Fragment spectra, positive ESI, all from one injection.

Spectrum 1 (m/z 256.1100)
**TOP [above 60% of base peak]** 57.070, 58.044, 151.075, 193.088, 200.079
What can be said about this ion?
Best ion formula, uncertain: C13H19ClNO2+. A better scan would help confirm this. It comes off at 481 s.

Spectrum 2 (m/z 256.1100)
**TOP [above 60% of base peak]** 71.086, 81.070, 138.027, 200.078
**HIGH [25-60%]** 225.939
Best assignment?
Best ion formula, uncertain: C13H19ClNO2+. It comes off at 481 s.

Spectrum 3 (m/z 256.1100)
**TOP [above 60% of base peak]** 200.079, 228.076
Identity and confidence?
Best ion formula, uncertain: C13H19ClNO2+. A better scan would help confirm this. It comes off at 482 s.

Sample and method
Source given for the study: chemicals
Mass spectrometer: Q Exactive Plus
Sample metadata: method: positive mode, Q Exactive Plus; treatment: carnitine spot, 10 uM; extract: 50% ethanol; material: skin swab extract
Title: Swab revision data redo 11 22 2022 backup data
